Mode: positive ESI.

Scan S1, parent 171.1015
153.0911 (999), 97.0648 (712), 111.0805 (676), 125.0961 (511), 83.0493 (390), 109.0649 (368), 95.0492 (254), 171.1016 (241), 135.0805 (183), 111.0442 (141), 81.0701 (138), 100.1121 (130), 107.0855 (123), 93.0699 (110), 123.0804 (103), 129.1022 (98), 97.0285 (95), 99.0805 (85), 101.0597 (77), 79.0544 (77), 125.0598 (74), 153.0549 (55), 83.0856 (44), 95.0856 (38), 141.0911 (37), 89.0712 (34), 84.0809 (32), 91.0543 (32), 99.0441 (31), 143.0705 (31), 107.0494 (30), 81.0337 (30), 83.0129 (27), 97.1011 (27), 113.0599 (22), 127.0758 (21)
Ion C9H15O3+, likely [M+H]+ of C9H14O3; structure open. tR 2.1 min.
Peaks: 171.1016 C9H15O3+ (precursor); 153.0911 C9H13O2+ loss of H2O; 135.0805 C9H11O+ loss of 2 H2O; 125.0961 C8H13O+ loss of CH2O2; 125.0598 C7H9O2+ loss of C2H6O; 123.0804 C8H11O+ loss of CH4O2; 111.0805 C7H11O+ loss of C2H4O2; 111.0442 C6H7O2+ loss of C3H8O; 109.0649 C7H9O+ loss of C2H6O2; 107.0855 C8H11+ loss of CH2O2 + H2O; 101.0597 C5H9O2+ loss of C4H6O; 99.0805 C6H11O+ loss of C3H4O2; 97.0648 C6H9O+ loss of C3H6O2; 97.0285 C5H5O2+ loss of C4H10O; 95.0492 C6H7O+ loss of C3H8O2; 93.0699 C7H9+ loss of C2H6O3; 83.0856 C6H11+ loss of C3H4O3; 83.0493 C5H7O+ loss of C4H8O2; 81.0701 C6H9+ loss of C3H6O3; 79.0544 C6H7+ loss of C3H8O3

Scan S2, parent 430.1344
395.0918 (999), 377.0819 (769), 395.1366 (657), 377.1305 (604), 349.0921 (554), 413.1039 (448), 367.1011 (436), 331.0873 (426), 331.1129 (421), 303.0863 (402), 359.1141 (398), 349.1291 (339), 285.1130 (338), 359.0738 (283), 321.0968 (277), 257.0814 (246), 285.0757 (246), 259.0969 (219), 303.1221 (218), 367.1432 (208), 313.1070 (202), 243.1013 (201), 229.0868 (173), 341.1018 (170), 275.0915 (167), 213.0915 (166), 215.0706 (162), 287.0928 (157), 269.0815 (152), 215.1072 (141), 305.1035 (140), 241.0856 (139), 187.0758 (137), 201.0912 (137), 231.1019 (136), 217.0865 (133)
Ion C18H24NO11+, likely [M+NH4]+ of C18H20O11; structure open. tR 2.2 min.

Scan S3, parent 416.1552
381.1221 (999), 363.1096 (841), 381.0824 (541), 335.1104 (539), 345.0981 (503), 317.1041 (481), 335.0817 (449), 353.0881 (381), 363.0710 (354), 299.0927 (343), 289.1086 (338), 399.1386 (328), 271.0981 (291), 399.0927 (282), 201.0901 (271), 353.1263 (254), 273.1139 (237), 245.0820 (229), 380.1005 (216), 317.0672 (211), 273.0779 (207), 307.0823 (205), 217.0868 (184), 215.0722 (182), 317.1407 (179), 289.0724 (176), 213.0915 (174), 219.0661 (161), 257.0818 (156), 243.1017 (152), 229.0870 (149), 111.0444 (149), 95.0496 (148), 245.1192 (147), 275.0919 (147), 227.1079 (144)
Composition C18H26NO10+; not identified further. This scan alone may not settle the call. tR 2.1 min.

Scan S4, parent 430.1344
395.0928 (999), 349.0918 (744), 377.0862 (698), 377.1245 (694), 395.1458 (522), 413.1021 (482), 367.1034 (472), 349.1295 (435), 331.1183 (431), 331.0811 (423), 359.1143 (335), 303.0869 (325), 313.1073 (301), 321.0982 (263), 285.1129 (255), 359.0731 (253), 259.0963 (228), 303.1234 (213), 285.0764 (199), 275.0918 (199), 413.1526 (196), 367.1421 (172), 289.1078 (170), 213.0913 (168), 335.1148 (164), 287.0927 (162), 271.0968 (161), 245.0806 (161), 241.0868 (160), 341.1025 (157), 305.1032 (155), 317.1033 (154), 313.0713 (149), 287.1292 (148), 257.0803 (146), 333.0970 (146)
Ion C18H24NO11+, likely [M+NH4]+ of C18H20O11; structure open. tR 2.3 min.
Peaks: 377.0862 C18H17O9+ loss of 2 H2O + NH3; 367.1034 C17H19O9+ loss of CH5NO2; 349.0918 C17H17O8+ loss of CH7NO3; 333.0970 C17H17O7+ loss of CH7NO4; 331.0811 C17H15O7+ loss of CH9NO4; 317.1033 C17H17O6+; 313.0713 C17H13O6+; 303.1234 C17H19O5+; 303.0869 C16H15O6+; 289.1078 C16H17O5+; 285.1129 C17H17O4+; 285.0764 C16H13O5+; 275.0918 C15H15O5+; 271.0968 C16H15O4+; 259.0963 C15H15O4+; 257.0803 C15H13O4+; 245.0806 C14H13O4+; 241.0868 C15H13O3+; 213.0913 C14H13O2+

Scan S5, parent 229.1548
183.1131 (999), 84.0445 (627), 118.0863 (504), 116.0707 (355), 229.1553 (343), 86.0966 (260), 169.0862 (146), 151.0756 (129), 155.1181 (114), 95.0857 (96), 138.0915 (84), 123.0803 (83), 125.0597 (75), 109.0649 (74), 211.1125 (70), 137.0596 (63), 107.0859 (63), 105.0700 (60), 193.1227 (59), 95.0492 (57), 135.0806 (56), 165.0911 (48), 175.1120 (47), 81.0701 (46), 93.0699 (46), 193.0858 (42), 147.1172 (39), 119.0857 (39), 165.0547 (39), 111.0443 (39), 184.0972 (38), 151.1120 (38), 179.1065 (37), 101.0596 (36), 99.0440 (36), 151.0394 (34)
Ion C11H21N2O3+, likely [M+H]+ of C11H20N2O3; structure open. tR 2.3 min.
Peaks: 229.1553 C11H21N2O3+ (precursor); 183.1131 C9H15N2O2+ loss of C2H6O; 169.0862 C9H13O3+ loss of C2H8N2; 165.0911 C10H13O2+ loss of CH8N2O; 155.1181 C8H15N2O+ loss of C3H6O2; 151.0756 C9H11O2+ loss of C2H10N2O; 138.0915 C8H12NO+ loss of C3H9NO2; 137.0596 C8H9O2+ loss of C3H12N2O; 135.0806 C9H11O+ loss of C2H10N2O2; 125.0597 C7H9O2+; 123.0803 C8H11O+; 118.0863 C5H12NO2+; 116.0707 C5H10NO2+; 109.0649 C7H9O+; 107.0859 C8H11+; 105.0700 C8H9+; 95.0857 C7H11+; 95.0492 C6H7O+; 93.0699 C7H9+; 86.0966 C5H12N+; 84.0445 C4H6NO+; 81.0701 C6H9+

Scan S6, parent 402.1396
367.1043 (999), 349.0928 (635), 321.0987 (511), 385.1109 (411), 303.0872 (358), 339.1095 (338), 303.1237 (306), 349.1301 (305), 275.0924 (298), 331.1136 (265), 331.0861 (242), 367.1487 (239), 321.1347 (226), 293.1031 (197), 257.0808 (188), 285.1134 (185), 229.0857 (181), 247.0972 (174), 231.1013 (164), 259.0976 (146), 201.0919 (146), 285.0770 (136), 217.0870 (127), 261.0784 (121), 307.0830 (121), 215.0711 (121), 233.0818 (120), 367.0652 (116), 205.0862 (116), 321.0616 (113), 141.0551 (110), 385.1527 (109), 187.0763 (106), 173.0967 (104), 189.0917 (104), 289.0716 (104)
Ion C17H24NO10+, likely [M+NH4]+ of C17H20O10; structure open. tR 2.3 min.

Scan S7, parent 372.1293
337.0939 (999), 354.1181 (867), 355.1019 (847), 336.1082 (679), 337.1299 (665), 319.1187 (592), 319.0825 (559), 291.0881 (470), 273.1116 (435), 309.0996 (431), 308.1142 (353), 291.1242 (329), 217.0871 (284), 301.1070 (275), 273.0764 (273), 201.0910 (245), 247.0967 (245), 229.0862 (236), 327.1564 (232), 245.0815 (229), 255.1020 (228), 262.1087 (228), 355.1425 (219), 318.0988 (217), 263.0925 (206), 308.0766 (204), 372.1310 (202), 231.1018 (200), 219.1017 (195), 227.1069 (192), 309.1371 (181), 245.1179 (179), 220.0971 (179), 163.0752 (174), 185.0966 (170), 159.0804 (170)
Composition C16H22NO9+; not identified further. tR 2.1 min.
Peaks: 372.1310 C16H22NO9+ (precursor); 355.1019 C16H19O9+ loss of NH3; 354.1181 C16H20NO8+ loss of H2O; 336.1082 C16H18NO7+ loss of 2 H2O; 319.0825 C16H15O7+ loss of 2 H2O + NH3; 308.0766 C14H14NO7+ loss of C2H8O2; 273.0764 C15H13O5+ loss of CH9NO4; 263.0925 C14H15O5+; 247.0967 C14H15O4+; 245.1179 C15H17O3+; 245.0815 C14H13O4+; 231.1018 C14H15O3+; 229.0862 C14H13O3+; 227.1069 C15H15O2+; 220.0971 C12H14NO3+; 219.1017 C13H15O3+; 217.0871 C13H13O3+; 201.0910 C13H13O2+; 185.0966 C13H13O+; 163.0752 C10H11O2+; 159.0804 C11H11O+

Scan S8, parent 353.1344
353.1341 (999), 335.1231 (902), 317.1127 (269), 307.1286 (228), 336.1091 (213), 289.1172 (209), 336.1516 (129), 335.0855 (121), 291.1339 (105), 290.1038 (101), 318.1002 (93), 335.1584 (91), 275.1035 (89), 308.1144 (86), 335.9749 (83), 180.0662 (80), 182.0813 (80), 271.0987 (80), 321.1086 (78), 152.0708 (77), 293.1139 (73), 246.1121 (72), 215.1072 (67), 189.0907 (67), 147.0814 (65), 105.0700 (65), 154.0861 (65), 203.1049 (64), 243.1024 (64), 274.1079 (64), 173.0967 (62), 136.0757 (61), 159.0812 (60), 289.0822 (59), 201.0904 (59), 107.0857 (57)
Best ion formula, uncertain: C16H21N2O7+. tR 2.2 min.
Peaks: 353.1341 C16H21N2O7+ (precursor); 336.1091 C16H18NO7+ loss of NH3; 335.1231 C16H19N2O6+ loss of H2O; 321.1086 C15H17N2O6+ loss of CH4O; 317.1127 C16H17N2O5+ loss of 2 H2O; 307.1286 C15H19N2O5+ loss of CH2O2; 293.1139 C14H17N2O5+ loss of C2H4O2; 291.1339 C15H19N2O4+ loss of CH2O3; 289.0822 C14H13N2O5+ loss of C2H8O2; 275.1035 C14H15N2O4+ loss of C2H6O3; 274.1079 C15H16NO4+ loss of CH5NO3; 246.1121 C14H16NO3+; 243.1024 C15H15O3+; 215.1072 C14H15O2+; 201.0904 C13H13O2+; 189.0907 C12H13O2+; 182.0813 C9H12NO3+; 180.0662 C9H10NO3+; 173.0967 C12H13O+; 159.0812 C11H11O+; 154.0861 C8H12NO2+; 152.0708 C8H10NO2+; 147.0814 C10H11O+; 136.0757 C8H10NO+; 107.0857 C8H11+; 105.0700 C8H9+

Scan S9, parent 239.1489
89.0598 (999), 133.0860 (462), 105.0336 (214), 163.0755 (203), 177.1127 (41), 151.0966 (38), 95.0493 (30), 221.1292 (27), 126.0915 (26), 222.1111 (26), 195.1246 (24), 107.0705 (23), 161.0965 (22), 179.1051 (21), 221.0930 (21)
Tentatively pentaethylene glycol, OCCOCCOCCOCCOCCO (C10H22O6, [M+H]+). tR 2.1 min.
Peaks: 177.1127 C8H17O4+ loss of C2H6O2; 133.0860 C6H13O3+; 105.0336 C7H5O+; 89.0598 C4H9O2+
Candidates for C10H22O6 [M+H]+, with the chance of each: 0.63 pentaethylene glycol, OCCOCCOCCOCCOCCO; 0.37 not listed

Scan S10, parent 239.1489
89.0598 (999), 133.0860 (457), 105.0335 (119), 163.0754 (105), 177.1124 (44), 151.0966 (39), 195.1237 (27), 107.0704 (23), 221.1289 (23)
[M+H]+ of C10H22O6, probably pentaethylene glycol, OCCOCCOCCOCCOCCO. Class: Organooxygen compounds. tR 2.3 min.
Peaks: 177.1124 C8H17O4+ from *CCOCCOCCOCCO; 133.0860 C6H13O3+ from *CCOCCOCCO; 105.0335 C7H5O+; 89.0598 C4H9O2+ from *CCOCCO
Candidates for C10H22O6 [M+H]+, with the chance of each: 0.83 pentaethylene glycol, OCCOCCOCCOCCOCCO; 0.17 not listed

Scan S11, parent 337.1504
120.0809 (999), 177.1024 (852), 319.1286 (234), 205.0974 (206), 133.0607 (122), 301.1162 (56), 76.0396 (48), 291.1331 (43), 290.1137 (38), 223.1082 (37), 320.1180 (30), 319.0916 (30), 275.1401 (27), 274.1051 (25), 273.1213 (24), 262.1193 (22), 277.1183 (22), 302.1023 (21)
Tentatively NCC(=O)NC(Cc1ccccc1)C(=O)NCC(=O)NCC(=O)O or a related isomer (C15H20N4O5, [M+H]+). tR 2.3 min.
Peaks: 205.0974 C11H13N2O2+; 177.1024 C10H13N2O+; 133.0607 C4H9N2O3+; 120.0809 C8H10N+; 76.0396 C2H6NO2+
Candidates for C15H20N4O5 [M+H]+, with the chance of each: 0.65 NCC(=O)NC(Cc1ccccc1)C(=O)NCC(=O)NCC(=O)O; 0.35 not listed

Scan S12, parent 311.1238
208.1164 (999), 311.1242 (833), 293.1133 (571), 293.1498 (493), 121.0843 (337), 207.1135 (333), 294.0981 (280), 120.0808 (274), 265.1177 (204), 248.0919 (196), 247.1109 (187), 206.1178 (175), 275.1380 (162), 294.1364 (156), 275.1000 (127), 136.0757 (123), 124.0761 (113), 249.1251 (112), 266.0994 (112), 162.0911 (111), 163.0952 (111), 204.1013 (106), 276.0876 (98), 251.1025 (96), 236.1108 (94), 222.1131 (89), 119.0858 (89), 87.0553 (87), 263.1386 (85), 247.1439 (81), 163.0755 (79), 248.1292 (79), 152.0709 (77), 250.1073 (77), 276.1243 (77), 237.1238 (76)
Ion C14H19N2O6+, likely [M+H]+ of C14H18N2O6; structure open. tR 2.3 min.

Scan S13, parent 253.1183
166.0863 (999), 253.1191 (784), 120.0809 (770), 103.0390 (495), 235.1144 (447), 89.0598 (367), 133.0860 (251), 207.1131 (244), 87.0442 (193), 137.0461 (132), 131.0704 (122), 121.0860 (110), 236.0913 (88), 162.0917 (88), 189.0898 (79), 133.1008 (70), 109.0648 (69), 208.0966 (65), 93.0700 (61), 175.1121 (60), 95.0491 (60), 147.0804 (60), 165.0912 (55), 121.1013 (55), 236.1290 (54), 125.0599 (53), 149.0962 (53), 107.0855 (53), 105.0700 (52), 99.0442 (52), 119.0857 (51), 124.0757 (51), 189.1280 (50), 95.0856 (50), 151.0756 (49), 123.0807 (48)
Tentatively Ser-phe, NC(CO)C(=O)NC(Cc1ccccc1)C(=O)O or a related isomer (C12H16N2O4, [M+H]+). tR 2.2 min.
Peaks: 253.1191 C12H17N2O4+ (precursor); 236.0913 C12H14NO4+ loss of NH3; 208.0966 C11H14NO3+ loss of CH3NO; 207.1131 C11H15N2O2+ loss of CH2O2; 166.0863 C9H12NO2+ loss of C3H5NO2; 165.0912 C10H13O2+ loss of C2H4N2O2; 162.0917 C10H12NO+ loss of C2H5NO3; 151.0756 C9H11O2+; 149.0962 C10H13O+; 147.0804 C10H11O+; 133.1008 C10H13+; 133.0860 C6H13O3+; 131.0704 C6H11O3+; 125.0599 C7H9O2+; 124.0757 C7H10NO+; 123.0807 C8H11O+; 121.1013 C9H13+; 120.0809 C8H10N+; 119.0857 C9H11+; 109.0648 C7H9O+; 107.0855 C8H11+; 105.0700 C8H9+; 103.0390 C4H7O3+; 99.0442 C5H7O2+; 95.0856 C7H11+; 95.0491 C6H7O+; 93.0700 C7H9+; 89.0598 C4H9O2+; 87.0442 C4H7O2+

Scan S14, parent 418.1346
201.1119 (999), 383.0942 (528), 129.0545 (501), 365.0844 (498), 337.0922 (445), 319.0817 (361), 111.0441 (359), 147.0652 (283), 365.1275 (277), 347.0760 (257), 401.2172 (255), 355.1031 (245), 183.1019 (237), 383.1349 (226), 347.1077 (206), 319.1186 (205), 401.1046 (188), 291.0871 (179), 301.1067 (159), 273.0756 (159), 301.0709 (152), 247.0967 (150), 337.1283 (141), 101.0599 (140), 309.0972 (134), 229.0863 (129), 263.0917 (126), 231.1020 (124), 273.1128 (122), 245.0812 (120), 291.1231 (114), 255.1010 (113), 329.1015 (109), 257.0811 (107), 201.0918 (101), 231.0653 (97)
Ion C17H24NO11+, likely [M+NH4]+ of C17H20O11; structure open. tR 2.1 min.
Peaks: 355.1031 C16H19O9+ loss of CH5NO2; 347.0760 C17H15O8+ loss of H9NO3; 337.0922 C16H17O8+ loss of CH7NO3; 319.0817 C16H15O7+ loss of CH9NO4; 309.0972 C15H17O7+; 301.0709 C16H13O6+; 291.1231 C16H19O5+; 291.0871 C15H15O6+; 273.1128 C16H17O4+; 273.0756 C15H13O5+; 263.0917 C14H15O5+; 257.0811 C15H13O4+; 255.1010 C16H15O3+; 247.0967 C14H15O4+; 245.0812 C14H13O4+; 231.1020 C14H15O3+; 229.0863 C14H13O3+; 201.1119 C10H17O4+; 201.0918 C13H13O2+; 183.1019 C10H15O3+; 147.0652 C6H11O4+; 129.0545 C6H9O3+; 111.0441 C6H7O2+; 101.0599 C5H9O2+

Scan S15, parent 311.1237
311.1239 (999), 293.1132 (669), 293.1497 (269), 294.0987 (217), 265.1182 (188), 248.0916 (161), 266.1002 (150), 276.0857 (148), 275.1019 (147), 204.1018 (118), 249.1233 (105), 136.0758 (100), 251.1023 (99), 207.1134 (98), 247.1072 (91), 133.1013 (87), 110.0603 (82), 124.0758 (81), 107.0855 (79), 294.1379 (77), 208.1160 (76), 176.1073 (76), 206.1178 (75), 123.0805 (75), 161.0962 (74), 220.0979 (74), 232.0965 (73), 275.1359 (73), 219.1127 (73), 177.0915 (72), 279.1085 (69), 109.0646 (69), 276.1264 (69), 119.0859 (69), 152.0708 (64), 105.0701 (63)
Ion C14H19N2O6+, likely [M+H]+ of C14H18N2O6; structure open. tR 2.1 min.
Peaks: 311.1239 C14H19N2O6+ (precursor); 293.1132 C14H17N2O5+ loss of H2O; 275.1019 C14H15N2O4+ loss of 2 H2O; 265.1182 C13H17N2O4+ loss of CH2O2; 251.1023 C12H15N2O4+ loss of C2H4O2; 249.1233 C13H17N2O3+ loss of CH2O3; 248.0916 C13H14NO4+ loss of CH5NO2; 247.1072 C13H15N2O3+ loss of CH2O2 + H2O; 232.0965 C13H14NO3+ loss of CH5NO3; 220.0979 C12H14NO3+ loss of C2H5NO3; 219.1127 C12H15N2O2+ loss of C2H4O4; 207.1134 C11H15N2O2+; 206.1178 C12H16NO2+; 204.1018 C12H14NO2+; 177.0915 C11H13O2+; 176.1073 C11H14NO+; 161.0962 C11H13O+; 152.0708 C8H10NO2+; 136.0758 C8H10NO+; 133.1013 C10H13+; 124.0758 C7H10NO+; 123.0805 C8H11O+; 119.0859 C9H11+; 110.0603 C6H8NO+; 109.0646 C7H9O+; 107.0855 C8H11+; 105.0701 C8H9+

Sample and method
Source given for the study: environmental samples
Mass spectrometer: Q Exactive
Study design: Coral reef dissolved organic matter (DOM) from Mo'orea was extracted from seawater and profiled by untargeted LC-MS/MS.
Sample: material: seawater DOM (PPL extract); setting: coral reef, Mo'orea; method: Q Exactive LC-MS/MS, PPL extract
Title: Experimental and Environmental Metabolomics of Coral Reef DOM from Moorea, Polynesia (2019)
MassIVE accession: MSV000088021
